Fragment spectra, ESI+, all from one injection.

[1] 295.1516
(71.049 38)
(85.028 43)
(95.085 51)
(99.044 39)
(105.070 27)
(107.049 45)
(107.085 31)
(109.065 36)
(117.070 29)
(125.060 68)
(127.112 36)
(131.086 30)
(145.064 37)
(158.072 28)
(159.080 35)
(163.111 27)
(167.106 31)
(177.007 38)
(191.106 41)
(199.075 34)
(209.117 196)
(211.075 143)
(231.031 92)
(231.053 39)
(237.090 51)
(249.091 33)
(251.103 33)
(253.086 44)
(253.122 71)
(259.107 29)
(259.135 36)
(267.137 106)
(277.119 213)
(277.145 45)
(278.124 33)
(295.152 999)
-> The ion is C14H24NaO5+. This ion alone may not settle the call. Confidence 0.93. RT 3.0 min.
Peak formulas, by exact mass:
  295.152: C14H24NaO5+ precursor
  209.117: C12H17O3+ (C2H7NaO2 lost)
  191.106: C12H15O2+
  167.106: C10H15O2+
  163.111: C11H15O+
  159.080: C11H11O+
  158.072: C11H10O+•
  145.064: C10H9O+
  131.086: C10H11+
  127.112: C8H15O+
  125.060: C7H9O2+
  117.070: C9H9+
  109.065: C7H9O+
  107.085: C8H11+
  107.049: C7H7O+
  105.070: C8H9+
  99.044: C5H7O2+
  95.085: C7H11+
  85.028: C4H5O2+
  71.049: C4H7O+

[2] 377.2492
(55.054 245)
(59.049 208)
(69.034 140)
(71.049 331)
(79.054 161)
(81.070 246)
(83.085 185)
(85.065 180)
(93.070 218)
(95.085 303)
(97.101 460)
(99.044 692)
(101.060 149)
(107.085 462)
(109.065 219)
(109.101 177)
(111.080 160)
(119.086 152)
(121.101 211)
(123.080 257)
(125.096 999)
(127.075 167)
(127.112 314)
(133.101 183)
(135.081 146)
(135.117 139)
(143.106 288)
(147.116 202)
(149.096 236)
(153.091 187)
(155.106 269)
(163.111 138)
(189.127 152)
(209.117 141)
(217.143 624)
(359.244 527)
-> Small ions: 163.111 C11H15O+, 155.106 C9H15O2+, 149.096 C10H13O+, 147.116 C11H15+, 143.106 C8H15O2+, 135.117 C10H15+, 135.081 C9H11O+, 133.101 C10H13+, 127.112 C8H15O+, 127.075 C7H11O2+, 125.096 C8H13O+, 123.080 C8H11O+, 121.101 C9H13+, 119.086 C9H11+, 111.080 C7H11O+, 109.101 C8H13+, 109.065 C7H9O+, 107.085 C8H11+, 101.060 C5H9O2+, 99.044 C5H7O2+, 97.101 C7H13+, 95.085 C7H11+, 93.070 C7H9+, 85.065 C5H9O+, 83.085 C6H11+, 81.070 C6H9+, 79.054 C6H7+, 71.049 C4H7O+, 69.034 C4H5O+, 59.049 C3H7O+, 55.054 C4H7+. RT 4.5 min.

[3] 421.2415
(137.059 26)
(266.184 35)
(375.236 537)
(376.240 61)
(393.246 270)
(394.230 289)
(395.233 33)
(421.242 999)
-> Ion C19H34N4NaO5+, likely [M+Na]+ of C19H34N4O5; structure open. This ion alone may not settle the call. Confidence 0.81. RT 2.9 min.
Peak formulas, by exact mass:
  421.242: C19H34N4NaO5+ precursor
  394.230: C18H33N3NaO5+ (HCN lost)
  393.246: C18H34N4NaO4+ (CO lost)
  375.236: C18H32N4NaO3+ (CH2O2 lost)
  266.184: C12H25N3NaO2+
  137.059: C8H9O2+

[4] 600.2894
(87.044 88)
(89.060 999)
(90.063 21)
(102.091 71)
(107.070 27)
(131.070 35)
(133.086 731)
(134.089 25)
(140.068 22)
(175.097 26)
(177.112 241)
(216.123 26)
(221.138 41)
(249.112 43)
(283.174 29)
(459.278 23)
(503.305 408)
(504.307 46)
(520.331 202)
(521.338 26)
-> [M+NH4]+ of C22H46O15S; best candidate, uncertain: O=S(=O)(O)OCCOCCOCCOCCOCCOCCOCCOCCOCCOCCOCCO. Confidence 0.67. RT 2.9 min.
Structure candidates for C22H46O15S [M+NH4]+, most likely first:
  O=S(=O)(O)OCCOCCOCCOCCOCCOCCOCCOCCOCCOCCOCCO, p=67%
  other, p=33%
Peak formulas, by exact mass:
  503.305: C22H47O12+ (H3NO3S lost)
  249.112: C14H17O4+
  221.138: C10H21O5+
  177.112: C8H17O4+
  133.086: C6H13O3+
  89.060: C4H9O2+
  87.044: C4H7O2+

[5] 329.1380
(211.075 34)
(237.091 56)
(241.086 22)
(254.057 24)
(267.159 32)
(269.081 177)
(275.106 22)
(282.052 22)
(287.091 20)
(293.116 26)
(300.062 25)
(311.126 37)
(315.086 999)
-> Ion formula probably C19H21O5+. Some main peaks are unassigned, so the spectrum may be mixed. RT 3.4 min.

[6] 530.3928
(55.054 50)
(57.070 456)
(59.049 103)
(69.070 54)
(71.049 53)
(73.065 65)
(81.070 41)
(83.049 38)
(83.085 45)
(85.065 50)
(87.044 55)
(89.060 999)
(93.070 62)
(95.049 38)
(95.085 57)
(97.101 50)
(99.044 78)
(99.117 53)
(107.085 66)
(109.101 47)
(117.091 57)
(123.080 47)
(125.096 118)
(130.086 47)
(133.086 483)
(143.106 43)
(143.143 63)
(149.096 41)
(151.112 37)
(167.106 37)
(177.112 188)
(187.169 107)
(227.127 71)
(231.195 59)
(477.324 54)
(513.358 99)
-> Small ions: 143.143 C9H19O+, 133.086 C6H13O3+, 125.096 C8H13O+, 117.091 C6H13O2+, 107.085 C8H11+, 99.117 C7H15+, 99.044 C5H7O2+, 97.101 C7H13+, 95.085 C7H11+, 93.070 C7H9+, 89.060 C4H9O2+, 87.044 C4H7O2+, 73.065 C4H9O+, 71.049 C4H7O+, 69.070 C5H9+, 59.049 C3H7O+, 57.070 C4H9+, 55.054 C4H7+. RT 5.4 min.

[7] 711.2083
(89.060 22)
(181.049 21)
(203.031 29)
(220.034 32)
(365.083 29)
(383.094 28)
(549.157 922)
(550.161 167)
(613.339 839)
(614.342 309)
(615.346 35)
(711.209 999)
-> Ion C30H40NaO18+, likely [M+Na]+ of C30H40O18; structure open. RT 3.1 min.

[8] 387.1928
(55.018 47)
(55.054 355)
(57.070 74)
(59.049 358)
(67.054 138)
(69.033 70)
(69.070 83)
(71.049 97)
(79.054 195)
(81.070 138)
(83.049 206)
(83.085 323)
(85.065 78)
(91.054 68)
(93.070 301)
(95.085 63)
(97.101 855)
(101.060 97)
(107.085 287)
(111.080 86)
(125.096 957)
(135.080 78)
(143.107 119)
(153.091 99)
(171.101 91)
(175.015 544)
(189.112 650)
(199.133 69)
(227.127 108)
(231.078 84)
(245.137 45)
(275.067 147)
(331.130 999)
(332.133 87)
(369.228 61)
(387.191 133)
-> Ion formula probably C21H27N2O5+. A better scan would help confirm this. Confidence 0.69. RT 5.7 min.
Peak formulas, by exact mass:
  387.191: C21H27N2O5+ precursor
  245.137: C12H21O5+
  227.127: C12H19O4+
  199.133: C11H19O3+
  189.112: C9H17O4+
  171.101: C9H15O3+
  153.091: C9H13O2+
  143.107: C8H15O2+
  135.080: C9H11O+
  125.096: C8H13O+
  111.080: C7H11O+
  107.085: C8H11+
  101.060: C5H9O2+
  97.101: C7H13+
  95.085: C7H11+
  93.070: C7H9+
  91.054: C7H7+
  85.065: C5H9O+
  83.085: C6H11+
  83.049: C5H7O+
  81.070: C6H9+
  79.054: C6H7+
  71.049: C4H7O+
  69.070: C5H9+
  69.033: C4H5O+
  67.054: C5H7+
  59.049: C3H7O+
  57.070: C4H9+
  55.054: C4H7+
  55.018: C3H3O+

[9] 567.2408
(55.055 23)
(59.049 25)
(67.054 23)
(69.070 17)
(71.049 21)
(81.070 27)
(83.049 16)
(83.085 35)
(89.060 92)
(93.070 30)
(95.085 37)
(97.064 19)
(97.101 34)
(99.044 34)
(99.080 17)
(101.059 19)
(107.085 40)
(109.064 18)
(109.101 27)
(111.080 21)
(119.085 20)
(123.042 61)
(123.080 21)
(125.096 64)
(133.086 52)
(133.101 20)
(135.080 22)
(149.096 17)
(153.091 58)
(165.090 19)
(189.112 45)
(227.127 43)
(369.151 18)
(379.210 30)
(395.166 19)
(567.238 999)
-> Ion C26H40NaO12+, likely [M+Na]+ of C26H40O12; structure open. Confidence 0.79. RT 5.7 min.
Peak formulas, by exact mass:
  567.238: C26H40NaO12+ precursor
  395.166: C18H28NaO8+
  369.151: C16H26NaO8+
  227.127: C12H19O4+
  189.112: C9H17O4+
  165.090: C10H13O2+
  153.091: C9H13O2+
  149.096: C10H13O+
  135.080: C9H11O+
  133.101: C10H13+
  133.086: C6H13O3+
  125.096: C8H13O+
  123.080: C8H11O+
  123.042: C5H8NaO2+
  119.085: C9H11+
  111.080: C7H11O+
  109.101: C8H13+
  109.064: C7H9O+
  107.085: C8H11+
  101.059: C5H9O2+
  99.080: C6H11O+
  99.044: C5H7O2+
  97.101: C7H13+
  97.064: C6H9O+
  95.085: C7H11+
  93.070: C7H9+
  89.060: C4H9O2+
  83.085: C6H11+
  83.049: C5H7O+
  81.070: C6H9+
  71.049: C4H7O+
  69.070: C5H9+
  67.054: C5H7+
  59.049: C3H7O+
  55.055: C4H7+

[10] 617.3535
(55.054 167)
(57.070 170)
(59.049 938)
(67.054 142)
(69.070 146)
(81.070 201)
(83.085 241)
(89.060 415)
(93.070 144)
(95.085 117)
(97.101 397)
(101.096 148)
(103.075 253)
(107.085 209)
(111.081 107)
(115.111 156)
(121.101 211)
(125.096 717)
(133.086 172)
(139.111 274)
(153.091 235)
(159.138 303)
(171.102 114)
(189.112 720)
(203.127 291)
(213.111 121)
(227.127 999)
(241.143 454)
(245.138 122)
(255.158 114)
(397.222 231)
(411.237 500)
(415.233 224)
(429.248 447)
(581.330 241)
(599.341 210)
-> Ion formula probably C31H53O12+. RT 6.0 min.
Peak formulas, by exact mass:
  599.341: C31H51O11+ (H2O lost)
  581.330: C31H49O10+ (2 H2O lost)
  429.248: C22H37O8+
  415.233: C21H35O8+
  411.237: C22H35O7+
  397.222: C21H33O7+
  245.138: C12H21O5+
  241.143: C13H21O4+
  227.127: C12H19O4+
  213.111: C11H17O4+
  203.127: C10H19O4+
  189.112: C9H17O4+
  171.102: C9H15O3+
  159.138: C9H19O2+
  153.091: C9H13O2+
  139.111: C9H15O+
  133.086: C6H13O3+
  125.096: C8H13O+
  121.101: C9H13+
  115.111: C7H15O+
  111.081: C7H11O+
  107.085: C8H11+
  103.075: C5H11O2+
  101.096: C6H13O+
  97.101: C7H13+
  95.085: C7H11+
  93.070: C7H9+
  89.060: C4H9O2+
  83.085: C6H11+
  81.070: C6H9+
  69.070: C5H9+
  67.054: C5H7+
  59.049: C3H7O+
  57.070: C4H9+
  55.054: C4H7+

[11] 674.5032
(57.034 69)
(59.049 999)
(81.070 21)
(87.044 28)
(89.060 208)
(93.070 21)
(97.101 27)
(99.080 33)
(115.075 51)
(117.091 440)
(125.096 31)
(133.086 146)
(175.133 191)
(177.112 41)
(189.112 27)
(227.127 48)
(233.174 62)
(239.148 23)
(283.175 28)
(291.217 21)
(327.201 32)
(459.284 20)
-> [M+NH4]+ of C33H68O12, probably PPG (11), CC(O)COC(C)COC(C)COC(C)COC(C)COC(C)COC(C)COC(C)COC(C)COC(C)COC(C)CO. Confidence 0.90. RT 5.8 min.
Structure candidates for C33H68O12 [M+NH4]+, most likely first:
  PPG (11), CC(O)COC(C)COC(C)COC(C)COC(C)COC(C)COC(C)COC(C)COC(C)COC(C)COC(C)CO, p=90%
  other, p=10%
Peak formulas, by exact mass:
  233.174: C12H25O4+
  227.127: C12H19O4+
  177.112: C8H17O4+
  175.133: C9H19O3+
  133.086: C6H13O3+
  117.091: C6H13O2+
  115.075: C6H11O2+
  89.060: C4H9O2+ from *COC(C)CO
  59.049: C3H7O+
  57.034: C3H5O+

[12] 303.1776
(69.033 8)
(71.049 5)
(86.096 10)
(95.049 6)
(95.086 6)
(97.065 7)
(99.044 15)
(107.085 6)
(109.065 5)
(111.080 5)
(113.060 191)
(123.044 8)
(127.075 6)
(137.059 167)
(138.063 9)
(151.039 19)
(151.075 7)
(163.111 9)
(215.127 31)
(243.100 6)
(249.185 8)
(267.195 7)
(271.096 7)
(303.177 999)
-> Ion formula probably C11H23N6O4+. A better scan would help confirm this. Confidence 0.85. RT 3.0 min.
Peak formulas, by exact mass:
  303.177: C11H23N6O4+ precursor
  123.044: C7H7O2+
  113.060: C6H9O2+
  99.044: C5H7O2+
  86.096: C5H12N+
  69.033: C4H5O+

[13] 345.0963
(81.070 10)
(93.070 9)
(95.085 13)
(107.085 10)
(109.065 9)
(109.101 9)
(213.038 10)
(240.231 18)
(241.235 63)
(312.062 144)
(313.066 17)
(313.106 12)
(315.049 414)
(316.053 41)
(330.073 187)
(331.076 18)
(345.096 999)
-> [M+H]+ of C18H16O7, probably Nevadensin, COc1ccc(-c2cc(=O)c3c(O)c(OC)c(O)c(OC)c3o2)cc1. Confidence 0.75. RT 5.3 min.
Structure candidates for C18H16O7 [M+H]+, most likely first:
  Nevadensin, COc1ccc(-c2cc(=O)c3c(O)c(OC)c(O)c(OC)c3o2)cc1, p=75%
  other, p=25%
Peak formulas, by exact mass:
  345.096: C18H17O7+ precursor
  330.073: C17H14O7+•
  315.049: C16H11O7+ (C2H6 lost)
  312.062: C17H12O6+•

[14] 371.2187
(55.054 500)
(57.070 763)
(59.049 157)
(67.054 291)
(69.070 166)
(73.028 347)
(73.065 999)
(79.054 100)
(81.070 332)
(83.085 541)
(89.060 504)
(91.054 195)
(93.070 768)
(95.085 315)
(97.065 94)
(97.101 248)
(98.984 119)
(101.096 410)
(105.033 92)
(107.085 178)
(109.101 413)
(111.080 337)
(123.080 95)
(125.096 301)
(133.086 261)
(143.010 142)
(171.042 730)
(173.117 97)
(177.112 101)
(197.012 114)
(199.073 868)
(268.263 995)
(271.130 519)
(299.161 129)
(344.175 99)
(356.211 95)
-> Small ions: 173.117 C9H17O3+, 133.086 C6H13O3+, 125.096 C8H13O+, 123.080 C8H11O+, 111.080 C7H11O+, 109.101 C8H13+, 107.085 C8H11+, 101.096 C6H13O+, 97.101 C7H13+, 97.065 C6H9O+, 95.085 C7H11+, 93.070 C7H9+, 91.054 C7H7+, 89.060 C4H9O2+, 83.085 C6H11+, 81.070 C6H9+, 79.054 C6H7+, 73.065 C4H9O+, 73.028 C3H5O2+, 69.070 C5H9+, 67.054 C5H7+, 59.049 C3H7O+, 57.070 C4H9+, 55.054 C4H7+. RT 6.0 min.

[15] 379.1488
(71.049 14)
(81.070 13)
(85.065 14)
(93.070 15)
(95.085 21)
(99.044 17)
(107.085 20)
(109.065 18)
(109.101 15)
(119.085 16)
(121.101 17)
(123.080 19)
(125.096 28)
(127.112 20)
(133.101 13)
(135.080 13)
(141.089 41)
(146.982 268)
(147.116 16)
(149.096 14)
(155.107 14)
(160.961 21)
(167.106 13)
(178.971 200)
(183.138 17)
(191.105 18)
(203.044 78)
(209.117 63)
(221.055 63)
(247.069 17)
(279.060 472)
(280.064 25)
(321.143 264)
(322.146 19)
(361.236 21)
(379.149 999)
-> Ion C14H29NaO8P+, likely [M+Na]+ of C14H29O8P; structure open. Confidence 0.83. RT 5.0 min.
Structure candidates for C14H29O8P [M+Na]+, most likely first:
  CCCCOCCOP(=O)(OCCOCCCC)OCC(=O)O (in silico), p=15%
  2-bis(hexylperoxy)phosphoryloxyacetic acid, CCCCCCOOP(=O)(OCC(=O)O)OOCCCCCC, p=3%
  other, p=82%
Peak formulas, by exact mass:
  379.149: C14H29NaO8P+ precursor
  321.143: C12H27NaO6P+ (C2H2O2 lost)
  279.060: C8H17NaO7P+
  221.055: C6H15NaO5P+
  209.117: C12H17O3+
  203.044: C6H13NaO4P+
  178.971: C2H5NaO6P+
  160.961: C2H3NaO5P+
  146.982: C2H5NaO4P+
  141.089: C6H14NaO2+
  127.112: C8H15O+
  125.096: C8H13O+
  123.080: C8H11O+
  107.085: C8H11+
  95.085: C7H11+

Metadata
Source given for the study: built environment
Acquired on: Q Exactive
Preparation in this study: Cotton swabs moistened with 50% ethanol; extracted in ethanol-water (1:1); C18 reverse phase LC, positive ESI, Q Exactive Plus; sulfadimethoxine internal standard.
Run details: setting: research building; extract: 50% ethanol; method: C18 positive ESI Q Exactive Plus; surface location: floor_lab; material: linoleum surface swab
Dataset: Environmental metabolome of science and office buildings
Tags: built environment
